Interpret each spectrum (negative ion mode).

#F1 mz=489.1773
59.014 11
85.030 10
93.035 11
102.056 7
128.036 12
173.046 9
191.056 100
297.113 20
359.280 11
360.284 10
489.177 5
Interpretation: Tentative composition C25H29O10-. (p = 0.57). CE 27.5.
Peaks: 489.177: C25H29O10- precursor; 297.113: C18H17O4-; 191.056: C7H11O6-; 173.046: C7H9O5-; 93.035: C6H5O-; 85.030: C4H5O2-; 59.014: C2H3O2-

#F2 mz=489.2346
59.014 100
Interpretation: Tentative composition C23H37O11-. (p = 0.80). CE 27.5.
Peaks: 59.014: C2H3O2-

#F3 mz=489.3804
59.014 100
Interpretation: Tentative composition C27H53O7-. (p = 0.78). CE 27.5.
Peaks: 59.014: C2H3O2-

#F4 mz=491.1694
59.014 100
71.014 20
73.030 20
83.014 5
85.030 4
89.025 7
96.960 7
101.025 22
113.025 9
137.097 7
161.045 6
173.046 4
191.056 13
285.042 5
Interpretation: Tentative composition C22H32ClO10-. (p = 0.51). CE 27.5.
Peaks: 191.056: C7H11O6-; 173.046: C7H9O5-; 161.045: C6H9O5-; 137.097: C9H13O-; 113.025: C5H5O3-; 101.025: C4H5O3-; 89.025: C3H5O3-; 85.030: C4H5O2-; 83.014: C4H3O2-; 73.030: C3H5O2-; 71.014: C3H3O2-; 59.014: C2H3O2-

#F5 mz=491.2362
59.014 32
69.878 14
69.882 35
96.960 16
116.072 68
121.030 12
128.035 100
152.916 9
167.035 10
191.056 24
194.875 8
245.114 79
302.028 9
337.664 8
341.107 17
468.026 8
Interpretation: The ion at 245.114 would be the monomer if this is a proton-bound dimer. By mass alone: 128.035 C5H6NO3-, 116.072 C5H10NO2-, 59.014 C2H3O2-. CE 27.5.

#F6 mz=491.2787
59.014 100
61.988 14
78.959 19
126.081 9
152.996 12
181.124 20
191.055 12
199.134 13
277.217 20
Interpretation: Formula candidates: C24H44O8P- 0.83. If C24H44O8P-: fragment formulas: 277.217 C18H29O2-, 199.134 C11H19O3-, 181.124 C11H17O2-, 152.996 C3H6O5P-, 78.959 O3P-, 59.014 C2H3O2-. CE 27.5.

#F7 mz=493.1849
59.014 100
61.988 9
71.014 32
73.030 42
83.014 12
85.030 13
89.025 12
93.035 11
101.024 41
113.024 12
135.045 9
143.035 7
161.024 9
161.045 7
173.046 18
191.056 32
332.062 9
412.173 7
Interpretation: Tentative composition C22H34ClO10-. (p = 0.57). CE 27.5.
Peaks: 191.056: C7H11O6-; 173.046: C7H9O5-; 161.024: C9H5O3-; 143.035: C6H7O4-; 135.045: C8H7O2-; 113.024: C5H5O3-; 101.024: C4H5O3-; 93.035: C6H5O-; 89.025: C3H5O3-; 85.030: C4H5O2-; 83.014: C4H3O2-; 73.030: C3H5O2-; 71.014: C3H3O2-; 59.014: C2H3O2-

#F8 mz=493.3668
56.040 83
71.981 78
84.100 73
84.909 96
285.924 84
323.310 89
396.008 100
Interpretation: Tentative composition C26H54O6P-. Much of the strong signal is not assigned to this ion. CE 27.5.

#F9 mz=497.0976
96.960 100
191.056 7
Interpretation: Tentative composition C18H25O14S-. (p = 0.68). CE 27.5.
Peaks: 191.056: C7H11O6-; 96.960: HO4S-

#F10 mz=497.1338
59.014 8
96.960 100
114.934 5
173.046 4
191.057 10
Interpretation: Tentative composition C19H29O13S-. (p = 0.70). CE 27.5.
Peaks: 191.057: C7H11O6-; 173.046: C7H9O5-; 96.960: HO4S-; 59.014: C2H3O2-

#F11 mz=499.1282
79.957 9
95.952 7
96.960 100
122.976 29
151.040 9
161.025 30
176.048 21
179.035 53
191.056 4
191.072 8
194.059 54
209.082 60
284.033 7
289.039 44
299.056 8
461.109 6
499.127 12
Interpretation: Tentative composition C22H27O11S-. (p = 0.61). CE 27.5.
Peaks: 499.127: C22H27O11S- precursor; 299.056: C16H11O6-; 289.039: C11H13O7S-; 209.082: C11H13O4-; 194.059: C10H10O4-•; 191.072: C11H11O3-; 191.056: C7H11O6-; 179.035: C9H7O4-; 176.048: C10H8O3-•; 161.025: C9H5O3-; 151.040: C8H7O3-; 122.976: C2H3O4S-; 96.960: HO4S-

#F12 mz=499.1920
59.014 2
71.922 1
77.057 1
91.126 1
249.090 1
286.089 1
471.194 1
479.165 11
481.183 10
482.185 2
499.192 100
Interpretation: Precursor loses H2O to 481.183. By mass alone: 59.014 C2H3O2-. Formula candidates: C26H29ClFN4O3- 0.23; C25H29FN4O4P- 0.10. CE 27.5.

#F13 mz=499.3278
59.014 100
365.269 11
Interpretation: Tentative composition C27H47O8-. (p = 0.67). CE 27.5.
Peaks: 59.014: C2H3O2-

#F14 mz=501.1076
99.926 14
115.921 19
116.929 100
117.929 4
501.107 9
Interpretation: Likely inorganic or metal-containing ion. (p = 0.80). CE 27.5.

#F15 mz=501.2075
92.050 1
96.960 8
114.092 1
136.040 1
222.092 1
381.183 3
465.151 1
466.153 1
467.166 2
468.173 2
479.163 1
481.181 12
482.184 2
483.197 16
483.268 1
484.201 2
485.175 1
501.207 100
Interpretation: Precursor loses H2O to 483.197. By mass alone: 92.050 C6H6N-. Formula candidates: C26H33N2O6S- 0.35. CE 27.5.

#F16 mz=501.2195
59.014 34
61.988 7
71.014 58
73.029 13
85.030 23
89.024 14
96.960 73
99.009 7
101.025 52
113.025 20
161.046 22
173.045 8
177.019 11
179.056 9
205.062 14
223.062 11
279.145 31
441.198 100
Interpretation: Tentative composition C20H37O14-. (p = 0.88). CE 27.5.
Peaks: 441.198: C18H33O12- (loss of C2H4O2); 279.145: C12H23O7-; 223.062: C11H11O5-; 179.056: C6H11O6-; 177.019: C9H5O4-; 173.045: C7H9O5-; 161.046: C6H9O5-; 113.025: C5H5O3-; 101.025: C4H5O3-; 99.009: C4H3O3-; 89.024: C3H5O3-; 85.030: C4H5O2-; 73.029: C3H5O2-; 71.014: C3H3O2-; 59.014: C2H3O2-

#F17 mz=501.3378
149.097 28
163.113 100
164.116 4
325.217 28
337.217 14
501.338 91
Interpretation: [M-H]- of C34H46O3; a weak lead is Cc1cc(Cc2cc(C(C)(C)C)cc(Cc3cc(C)cc(C(C)(C)C)c3O)c2O)c(O)c(C(C)(C)C)c1 or something close to it. Class: Benzene and substituted derivatives. (p = 0.50). CE 27.5.
Peaks: 501.338: C34H45O3- precursor; 337.217: C23H29O2-; 325.217: C22H29O2-; 163.113: C11H15O-; 149.097: C10H13O-
Ranked candidates for C34H46O3 [M-H]-: 42% Cc1cc(Cc2cc(C(C)(C)C)cc(Cc3cc(C)cc(C(C)(C)C)c3O)c2O)c(O)c(C(C)(C)C)c1; 29% Cc1cc(C(C)(C)C)cc(Cc2cc(C(C)(C)C)cc(Cc3cc(C(C)(C)C)cc(C)c3O)c2O)c1O; 4% Cc1cc(Cc2ccc(C(C)(C)C)c(Cc3cc(C)cc(C(C)(C)C)c3O)c2O)c(O)c(C(C)(C)C)c1; 25% none of these

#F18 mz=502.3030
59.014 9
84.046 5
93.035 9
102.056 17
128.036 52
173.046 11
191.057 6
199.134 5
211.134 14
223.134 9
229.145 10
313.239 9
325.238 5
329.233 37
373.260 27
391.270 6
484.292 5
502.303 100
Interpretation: Tentative composition C25H44NO9-. (p = 0.88). CE 27.5.
Peaks: 502.303: C25H44NO9- precursor; 484.292: C25H42NO8- (loss of H2O); 391.270: C20H39O7-; 373.260: C20H37O6-; 329.233: C18H33O5-; 313.239: C18H33O4-; 229.145: C12H21O4-; 223.134: C13H19O3-; 211.134: C12H19O3-; 199.134: C11H19O3-; 191.057: C7H11O6-; 173.046: C7H9O5-; 128.036: C5H6NO3-; 102.056: C4H8NO2-; 93.035: C6H5O-; 84.046: C4H6NO-; 59.014: C2H3O2-

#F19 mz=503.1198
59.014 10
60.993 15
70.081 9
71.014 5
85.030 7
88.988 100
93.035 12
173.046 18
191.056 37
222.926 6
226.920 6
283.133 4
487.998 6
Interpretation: Tentative composition C24H23O12-. (p = 0.83). CE 27.5.
Peaks: 191.056: C7H11O6-; 173.046: C7H9O5-; 93.035: C6H5O-; 88.988: C2HO4-; 85.030: C4H5O2-; 71.014: C3H3O2-; 60.993: CHO3-; 59.014: C2H3O2-

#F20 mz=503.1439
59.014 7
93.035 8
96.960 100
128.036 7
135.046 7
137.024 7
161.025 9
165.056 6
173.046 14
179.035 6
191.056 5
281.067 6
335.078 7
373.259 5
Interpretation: By mass alone: 137.024 C7H5O3-, 128.036 C5H6NO3-, 93.035 C6H5O-, 59.014 C2H3O2-. CE 27.5.

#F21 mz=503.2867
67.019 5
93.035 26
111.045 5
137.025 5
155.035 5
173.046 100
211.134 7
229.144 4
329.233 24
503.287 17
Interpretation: By mass alone: 155.035 C7H7O4-, 93.035 C6H5O-, 67.019 C4H3O-. CE 27.5.

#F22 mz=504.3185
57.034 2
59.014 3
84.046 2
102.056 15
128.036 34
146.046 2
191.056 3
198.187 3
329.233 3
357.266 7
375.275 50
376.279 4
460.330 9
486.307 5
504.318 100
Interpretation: Tentative composition C25H46NO9-. (p = 0.85). CE 27.5.
Peaks: 504.318: C25H46NO9- precursor; 460.330: C24H46NO7- (loss of CO2); 375.275: C20H39O6-; 357.266: C20H37O5-; 198.187: C12H24NO-; 191.056: C7H11O6-; 146.046: C5H8NO4-; 128.036: C5H6NO3-; 102.056: C4H8NO2-; 84.046: C4H6NO-; 59.014: C2H3O2-; 57.034: C3H5O-

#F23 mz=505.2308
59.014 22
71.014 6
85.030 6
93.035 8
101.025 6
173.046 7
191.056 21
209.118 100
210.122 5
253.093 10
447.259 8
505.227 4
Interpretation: Tentative composition C23H37O12-. (p = 0.64). CE 27.5.
Peaks: 505.227: C23H37O12- precursor; 253.093: C9H17O8-; 209.118: C12H17O3-; 191.056: C7H11O6-; 173.046: C7H9O5-; 101.025: C4H5O3-; 93.035: C6H5O-; 85.030: C4H5O2-; 71.014: C3H3O2-; 59.014: C2H3O2-

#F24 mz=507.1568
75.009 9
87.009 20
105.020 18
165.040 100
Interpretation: By mass alone: 105.020 C3H5O4-, 87.009 C3H3O3-, 75.009 C2H3O3-. Formula candidates: C22H29N4O6P2- 0.08. CE 27.5.

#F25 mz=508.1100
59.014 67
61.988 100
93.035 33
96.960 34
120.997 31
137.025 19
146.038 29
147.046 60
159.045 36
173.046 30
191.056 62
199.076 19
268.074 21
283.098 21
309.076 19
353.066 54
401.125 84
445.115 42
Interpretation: By mass alone: 93.035 C6H5O-, 59.014 C2H3O2-. CE 27.5.

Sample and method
Species named by the depositors: Juncus setchuensis
MS platform: Q Exactive
Study: Reference metabolome of Juncus setchuensis, several tissues, redundant spectra removed
